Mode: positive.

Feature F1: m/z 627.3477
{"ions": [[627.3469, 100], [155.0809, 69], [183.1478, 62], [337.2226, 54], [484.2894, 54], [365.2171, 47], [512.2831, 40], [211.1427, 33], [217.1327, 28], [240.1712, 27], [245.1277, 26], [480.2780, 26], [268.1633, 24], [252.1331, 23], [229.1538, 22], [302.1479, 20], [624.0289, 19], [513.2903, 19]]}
C32H47N6O7+; most likely C32H46N6O7 as [M+H]+. No structure assigned. Likely class: Polypeptides. Confidence 0.84. Observed at 3.6 min.
Possible structures for C32H46N6O7 [M+H]+ (probability): CCC(C)C(NC(=O)C1CCCN1C(=O)CNC(=O)C1CCCN1C(=O)C(N)Cc1ccccc1)C(=O)N1CCCC1C(=O)O (in silico) 0.07; CC(C)CC(NC(=O)C1CCCN1C(=O)CNC(=O)C1CCCN1C(=O)C(N)Cc1ccccc1)C(=O)N1CCCC1C(=O)O (in silico) 0.05; none of these 0.88

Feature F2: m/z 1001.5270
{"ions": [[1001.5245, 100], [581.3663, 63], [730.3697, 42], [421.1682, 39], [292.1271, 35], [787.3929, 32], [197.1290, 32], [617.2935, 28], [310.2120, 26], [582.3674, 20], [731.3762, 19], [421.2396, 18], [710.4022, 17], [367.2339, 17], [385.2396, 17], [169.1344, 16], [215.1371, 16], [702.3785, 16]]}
Fragment formulas: 197.1290 C10H17N2O2+, 169.1344 C9H17N2O+. [M+H]+ of C47H72N10O14; a weak lead is CC(C)CC(NC(=O)C(NC(=O)C1CCCN1C(=O)C(CCC(=O)O)NC(=O)C(CCC(N)=O)NC(=O)C(N)Cc1ccc(O)cc1)C(C)C)C(=O)NCC(=O)N1CCCC1C(=O)NC(C(=O)O)C(C)C or something close to it. Likely class: Carboxylic acids and derivatives. Confidence 0.51. Observed at 3.6 min.
Possible structures for C47H72N10O14 [M+H]+ (probability): CC(C)CC(NC(=O)C(NC(=O)C1CCCN1C(=O)C(CCC(=O)O)NC(=O)C(CCC(N)=O)NC(=O)C(N)Cc1ccc(O)cc1)C(C)C)C(=O)NCC(=O)N1CCCC1C(=O)NC(C(=O)O)C(C)C 0.43; none of these 0.57

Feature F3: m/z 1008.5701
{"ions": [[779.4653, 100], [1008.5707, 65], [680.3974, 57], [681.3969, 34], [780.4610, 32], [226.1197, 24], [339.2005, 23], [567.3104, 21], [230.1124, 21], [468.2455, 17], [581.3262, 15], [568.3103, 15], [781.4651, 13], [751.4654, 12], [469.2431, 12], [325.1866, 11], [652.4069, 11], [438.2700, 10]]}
[M+H]+ of C46H77N11O14; a weak lead is CCC(C)C(NC(=O)C(CCC(=O)O)NC(=O)C(CC(C)C)NC(=O)C(CCC(N)=O)NC(=O)C1CCCN1C(=O)C(N)C(C)C)C(=O)NC(C(=O)N1CCCC1C(=O)NC(CC(N)=O)C(=O)O)C(C)C or something close to it. Confidence 0.62. Observed at 3.6 min.
Possible structures for C46H77N11O14 [M+H]+ (probability): CCC(C)C(NC(=O)C(CCC(=O)O)NC(=O)C(CC(C)C)NC(=O)C(CCC(N)=O)NC(=O)C1CCCN1C(=O)C(N)C(C)C)C(=O)NC(C(=O)N1CCCC1C(=O)NC(CC(N)=O)C(=O)O)C(C)C 0.62; none of these 0.38

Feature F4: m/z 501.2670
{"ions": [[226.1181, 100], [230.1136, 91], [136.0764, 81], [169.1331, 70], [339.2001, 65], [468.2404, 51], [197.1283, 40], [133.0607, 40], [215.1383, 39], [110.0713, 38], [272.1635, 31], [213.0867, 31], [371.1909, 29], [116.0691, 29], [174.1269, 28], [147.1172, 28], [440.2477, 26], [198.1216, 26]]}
Low-mass fragments fit 116.0691 C5H10NO2+. Observed at 3.6 min.

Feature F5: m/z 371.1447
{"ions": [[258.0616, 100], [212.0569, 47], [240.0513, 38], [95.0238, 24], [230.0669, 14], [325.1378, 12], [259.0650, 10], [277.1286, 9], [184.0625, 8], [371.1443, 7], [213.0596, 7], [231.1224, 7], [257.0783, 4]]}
Candidate ion formulas, none certain: C16H23N2O8+, score 0.65. The first would be C16H22N2O8 as [M+H]+. Losses from the precursor: CH2O2 to 325.1378. Observed at 3.6 min.

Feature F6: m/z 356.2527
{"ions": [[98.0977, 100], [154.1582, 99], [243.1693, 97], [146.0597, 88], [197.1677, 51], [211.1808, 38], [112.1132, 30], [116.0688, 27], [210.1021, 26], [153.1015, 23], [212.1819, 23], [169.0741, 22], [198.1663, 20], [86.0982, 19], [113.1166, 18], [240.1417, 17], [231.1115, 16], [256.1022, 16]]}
Ion formula probably C18H34N3O4+. This scan alone may not settle the call. Confidence 0.79. Observed at 3.7 min.

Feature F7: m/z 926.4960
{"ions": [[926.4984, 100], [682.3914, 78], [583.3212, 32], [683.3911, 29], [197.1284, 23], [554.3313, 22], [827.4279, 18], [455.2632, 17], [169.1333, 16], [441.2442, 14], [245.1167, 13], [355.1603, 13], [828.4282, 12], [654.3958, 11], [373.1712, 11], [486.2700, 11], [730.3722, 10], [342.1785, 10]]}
[M+H]+ of C45H67N9O12; a weak lead is CCC(C)C(NC(=O)C(Cc1ccccc1)NC(=O)C1CCCN1C(=O)C1CCCN1C(=O)C(N)C(C)C)C(=O)NC(CCC(N)=O)C(=O)N1CCCC1C(=O)NC(CCC(=O)O)C(=O)O or something close to it. Confidence 0.50. Observed at 3.7 min.

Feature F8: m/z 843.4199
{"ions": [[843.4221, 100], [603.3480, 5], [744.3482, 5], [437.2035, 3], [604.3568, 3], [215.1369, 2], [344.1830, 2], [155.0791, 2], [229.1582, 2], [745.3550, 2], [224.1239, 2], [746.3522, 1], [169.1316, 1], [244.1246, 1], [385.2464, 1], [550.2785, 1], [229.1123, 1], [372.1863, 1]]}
C38H60N8NaO12+; most likely C38H60N8O12 as [M+Na]+. No structure assigned. Another ion of the same compound would help confirm this. Confidence 0.84. Observed at 3.7 min.

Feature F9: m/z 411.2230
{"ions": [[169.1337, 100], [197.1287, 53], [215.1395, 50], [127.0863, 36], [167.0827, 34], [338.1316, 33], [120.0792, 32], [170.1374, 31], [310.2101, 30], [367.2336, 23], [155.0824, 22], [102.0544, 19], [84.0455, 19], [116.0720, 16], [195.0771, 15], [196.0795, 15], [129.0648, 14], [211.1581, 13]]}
Losses from the precursor: CO2 to 367.2336. Low-mass fragments fit 116.0720 C5H10NO2+, 102.0544 C4H8NO2+, 84.0455 C4H6NO+. Observed at 3.7 min.

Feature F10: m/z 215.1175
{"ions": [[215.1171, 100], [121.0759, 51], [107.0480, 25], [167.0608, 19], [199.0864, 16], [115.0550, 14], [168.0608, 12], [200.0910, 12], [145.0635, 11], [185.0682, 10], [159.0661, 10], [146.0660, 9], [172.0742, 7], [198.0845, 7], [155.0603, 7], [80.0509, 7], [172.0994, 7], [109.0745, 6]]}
[M+H]+ of C13H14N2O; best candidate, uncertain: harmaline, COc1ccc2c3c([nH]c2c1)C(C)=NCC3. Confidence 0.57. Observed at 3.8 min.
Possible structures for C13H14N2O [M+H]+ (probability): harmaline, COc1ccc2c3c([nH]c2c1)C(C)=NCC3 0.57; 5-methyl-2-phenyl-4-propan-2-ylidene-3-pyrazolone, CC1=NN(c2ccccc2)C(=O)C1=C(C)C 0.04; none of these 0.39

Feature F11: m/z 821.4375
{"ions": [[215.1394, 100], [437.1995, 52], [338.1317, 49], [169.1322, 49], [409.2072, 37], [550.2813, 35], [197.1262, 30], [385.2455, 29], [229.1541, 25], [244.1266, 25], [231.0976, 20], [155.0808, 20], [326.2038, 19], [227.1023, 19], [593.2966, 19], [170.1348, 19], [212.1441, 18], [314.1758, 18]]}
C38H61N8O12+; most likely C38H60N8O12 as [M+H]+. No structure assigned. This scan alone may not settle the call. Confidence 0.82. Observed at 3.8 min.
Possible structures for C38H60N8O12 [M+H]+ (probability): CC(C)CC(NC(=O)C(NC(=O)C1CCCN1C(=O)C(CCC(=O)O)NC(=O)C1CCC(=O)N1)C(C)C)C(=O)NCC(=O)N1CCCC1C(=O)NC(C(=O)O)C(C)C (in silico) 0.16; none of these 0.84

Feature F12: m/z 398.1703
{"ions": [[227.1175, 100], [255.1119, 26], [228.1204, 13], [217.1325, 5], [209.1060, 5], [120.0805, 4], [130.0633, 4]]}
C21H24N3O5+; most likely C21H23N3O5 as [M+H]+. No structure assigned. Confidence 0.80. Observed at 3.8 min.
Possible structures for C21H23N3O5 [M+H]+ (probability): O=C(Cc1c[nH]c2ccccc12)C(=O)N1CCCC1C(=O)N1CCCC1C(=O)O (in silico) 0.21; none of these 0.79

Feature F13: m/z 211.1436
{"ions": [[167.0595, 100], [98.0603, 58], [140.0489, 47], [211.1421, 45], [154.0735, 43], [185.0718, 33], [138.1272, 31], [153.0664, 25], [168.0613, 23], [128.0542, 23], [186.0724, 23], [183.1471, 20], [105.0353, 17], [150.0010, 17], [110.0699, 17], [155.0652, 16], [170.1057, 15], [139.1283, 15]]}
Ion formula probably C11H19N2O2+. This scan alone may not settle the call. Some main peaks are unassigned, so the spectrum may be mixed. Observed at 3.8 min.

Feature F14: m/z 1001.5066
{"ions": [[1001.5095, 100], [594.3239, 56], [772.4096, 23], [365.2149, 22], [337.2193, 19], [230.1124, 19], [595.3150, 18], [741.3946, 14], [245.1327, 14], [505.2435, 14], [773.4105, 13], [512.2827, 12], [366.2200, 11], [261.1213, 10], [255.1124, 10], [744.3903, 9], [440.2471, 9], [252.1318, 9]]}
Ion formula probably C50H69N10O12+. Likely class: Carboxylic acids and derivatives. Confidence 0.82. Observed at 3.8 min.
Possible structures for C50H68N10O12 [M+H]+ (probability): CCC(C)C(NC(=O)C1CCCN1C(=O)CNC(=O)C1CCCN1C(=O)C(Cc1ccccc1)NC(=O)C1CCCN1C(=O)C(N)Cc1ccc(O)cc1)C(=O)N1CCCC1C(=O)NC(CC(N)=O)C(=O)O 0.29; none of these 0.71

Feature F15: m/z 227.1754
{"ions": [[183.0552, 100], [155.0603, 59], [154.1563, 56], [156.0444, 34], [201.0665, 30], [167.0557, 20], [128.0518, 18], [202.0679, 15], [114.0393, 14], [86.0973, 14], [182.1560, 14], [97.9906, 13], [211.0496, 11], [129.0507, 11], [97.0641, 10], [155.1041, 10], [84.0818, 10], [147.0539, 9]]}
Ion formula probably C12H23N2O2+. This scan alone may not settle the call. Some main peaks are unassigned, so the spectrum may be mixed. Observed at 3.8 min.

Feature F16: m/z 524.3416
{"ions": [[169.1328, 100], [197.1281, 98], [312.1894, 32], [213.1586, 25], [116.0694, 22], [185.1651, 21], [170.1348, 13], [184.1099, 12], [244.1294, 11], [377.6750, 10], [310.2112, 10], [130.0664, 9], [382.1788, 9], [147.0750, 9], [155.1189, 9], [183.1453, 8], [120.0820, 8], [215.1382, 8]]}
[M+H]+ of C26H45N5O6; a weak lead is CC(C)CC(NC(=O)C(N)C(C)C)C(=O)N1CCCC1C(=O)NC(C(=O)N1CCCC1C(=O)O)C(C)C or something close to it. Likely class: Polypeptides. This scan alone may not settle the call. Confidence 0.52. Observed at 3.9 min.
Possible structures for C26H45N5O6 [M+H]+ (probability): CC(C)CC(NC(=O)C(N)C(C)C)C(=O)N1CCCC1C(=O)NC(C(=O)N1CCCC1C(=O)O)C(C)C 0.36; CCC(C)C(NC(=O)C(N)C(C)C)C(=O)N1CCCC1C(=O)NC(C(=O)N1CCCC1C(=O)O)C(C)C (in silico) 0.04; none of these 0.60

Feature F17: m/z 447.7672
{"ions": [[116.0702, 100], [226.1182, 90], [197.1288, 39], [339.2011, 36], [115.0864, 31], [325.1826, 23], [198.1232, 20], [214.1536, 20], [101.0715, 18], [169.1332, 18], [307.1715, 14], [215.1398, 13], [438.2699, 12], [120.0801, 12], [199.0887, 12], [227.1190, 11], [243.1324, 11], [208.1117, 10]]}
Low-mass fragments fit 116.0702 C5H10NO2+, 115.0864 C5H11N2O+, 101.0715 C4H9N2O+. Observed at 3.9 min.

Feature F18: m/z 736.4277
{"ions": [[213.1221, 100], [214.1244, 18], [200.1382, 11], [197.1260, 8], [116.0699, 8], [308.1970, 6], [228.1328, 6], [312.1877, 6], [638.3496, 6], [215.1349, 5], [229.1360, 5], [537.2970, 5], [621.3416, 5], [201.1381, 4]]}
Low-mass fragments fit 116.0699 C5H10NO2+. Observed at 3.9 min.

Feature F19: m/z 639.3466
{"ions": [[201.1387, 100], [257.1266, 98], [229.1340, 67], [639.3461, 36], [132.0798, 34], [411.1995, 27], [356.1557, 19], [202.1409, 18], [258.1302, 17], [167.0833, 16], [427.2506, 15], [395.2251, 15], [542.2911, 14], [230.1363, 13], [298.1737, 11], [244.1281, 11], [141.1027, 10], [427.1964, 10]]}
Fragment formulas: 229.1340 C14H17N2O+, 201.1387 C13H17N2+, 132.0798 C9H10N+. C33H47N6O7+; most likely C33H46N6O7 as [M+H]+. No structure assigned. Confidence 0.77. Observed at 3.9 min.

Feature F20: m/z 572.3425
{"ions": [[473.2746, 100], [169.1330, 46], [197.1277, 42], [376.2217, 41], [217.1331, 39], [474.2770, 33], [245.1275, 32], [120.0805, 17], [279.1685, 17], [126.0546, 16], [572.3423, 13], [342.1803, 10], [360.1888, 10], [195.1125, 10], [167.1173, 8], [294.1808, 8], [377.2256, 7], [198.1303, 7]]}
[M+H]+ of C30H45N5O6; a weak lead is CC(C)CC(NC(=O)C(Cc1ccccc1)NC(=O)C1CCCN1C(=O)C1CCCN1C(=O)C(N)C(C)C)C(=O)O or something close to it. Likely class: Polypeptides. Confidence 0.55. Observed at 3.9 min.
Possible structures for C30H45N5O6 [M+H]+ (probability): CC(C)CC(NC(=O)C(Cc1ccccc1)NC(=O)C1CCCN1C(=O)C1CCCN1C(=O)C(N)C(C)C)C(=O)O 0.55; CCC(C)C(NC(=O)C(Cc1ccccc1)NC(=O)C1CCCN1C(=O)C1CCCN1C(=O)C(N)C(C)C)C(=O)O (in silico) 0.05; none of these 0.40

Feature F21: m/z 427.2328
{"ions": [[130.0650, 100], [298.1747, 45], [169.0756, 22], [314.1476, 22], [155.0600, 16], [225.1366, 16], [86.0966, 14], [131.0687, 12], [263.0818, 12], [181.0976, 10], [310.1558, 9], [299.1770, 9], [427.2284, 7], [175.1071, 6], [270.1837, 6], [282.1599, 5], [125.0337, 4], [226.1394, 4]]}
Candidate ion formulas, none certain: C23H31N4O4+, score 0.09. Low-mass fragments fit 86.0966 C5H12N+. Observed at 3.9 min.

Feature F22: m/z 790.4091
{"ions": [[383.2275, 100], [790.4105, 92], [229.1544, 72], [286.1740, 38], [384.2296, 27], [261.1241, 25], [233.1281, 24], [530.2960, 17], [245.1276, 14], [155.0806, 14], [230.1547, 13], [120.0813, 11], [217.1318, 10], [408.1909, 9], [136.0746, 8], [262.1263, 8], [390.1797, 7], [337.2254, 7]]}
Fragment formulas: 261.1241 C14H17N2O3+, 245.1276 C14H17N2O2+, 233.1281 C13H17N2O2+, 230.1547 C15H20NO+, 229.1544 C11H21N2O3+, 155.0806 C7H11N2O2+. Likely CCC(C)C(NC(=O)C1CCCN1C(=O)CNC(=O)C1CCCN1C(=O)C(Cc1ccccc1)NC(=O)C1CCCN1C(=O)C(N)Cc1ccc(O)cc1)C(=O)O or a close isomer (C41H55N7O9, [M+H]+). Confidence 0.72. Observed at 4.0 min.
Possible structures for C41H55N7O9 [M+H]+ (probability): CCC(C)C(NC(=O)C1CCCN1C(=O)CNC(=O)C1CCCN1C(=O)C(Cc1ccccc1)NC(=O)C1CCCN1C(=O)C(N)Cc1ccc(O)cc1)C(=O)O 0.72; none of these 0.28

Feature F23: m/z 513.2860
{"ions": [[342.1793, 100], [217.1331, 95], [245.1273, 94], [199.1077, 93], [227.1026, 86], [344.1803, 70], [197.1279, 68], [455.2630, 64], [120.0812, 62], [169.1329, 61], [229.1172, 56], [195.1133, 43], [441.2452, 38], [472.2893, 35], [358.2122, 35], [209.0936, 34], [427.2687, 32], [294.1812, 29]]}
Unassigned. Observed at 4.0 min.

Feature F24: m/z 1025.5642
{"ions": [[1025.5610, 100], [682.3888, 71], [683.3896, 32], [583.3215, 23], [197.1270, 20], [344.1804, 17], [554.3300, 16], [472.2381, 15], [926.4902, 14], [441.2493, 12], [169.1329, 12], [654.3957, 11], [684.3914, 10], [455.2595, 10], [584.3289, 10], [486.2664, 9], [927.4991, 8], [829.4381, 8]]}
Ion formula probably C50H77N10O13+. Confidence 0.52. Observed at 4.0 min.

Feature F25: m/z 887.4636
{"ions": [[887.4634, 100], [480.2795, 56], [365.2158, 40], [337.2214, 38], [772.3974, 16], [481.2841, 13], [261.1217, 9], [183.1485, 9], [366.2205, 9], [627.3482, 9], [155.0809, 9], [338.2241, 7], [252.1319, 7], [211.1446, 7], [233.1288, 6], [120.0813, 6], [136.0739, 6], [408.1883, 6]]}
Fragment formulas: 233.1288 C13H17N2O2+, 211.1446 C11H19N2O2+, 183.1485 C10H19N2O+, 155.0809 C7H11N2O2+, 120.0813 C8H10N+. C46H63N8O10+; most likely C46H62N8O10 as [M+H]+. No structure assigned. Likely class: Carboxylic acids and derivatives. Confidence 0.77. Observed at 4.0 min.
Possible structures for C46H62N8O10 [M+H]+ (probability): CCC(C)C(NC(=O)C1CCCN1C(=O)CNC(=O)C1CCCN1C(=O)C(Cc1ccccc1)NC(=O)C1CCCN1C(=O)C(N)Cc1ccc(O)cc1)C(=O)N1CCCC1C(=O)O 0.30; CC(C)CC(NC(=O)C1CCCN1C(=O)CNC(=O)C1CCCN1C(=O)C(Cc1ccccc1)NC(=O)C1CCCN1C(=O)C(N)Cc1ccc(O)cc1)C(=O)N1CCCC1C(=O)O (in silico) 0.03; none of these 0.67

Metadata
Source given for the study: environmental samples
Acquired on: maXis
Preparation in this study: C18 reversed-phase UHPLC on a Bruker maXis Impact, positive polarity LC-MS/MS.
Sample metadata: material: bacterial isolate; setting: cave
Data set: Cave Bacteria Metabolic Profiling
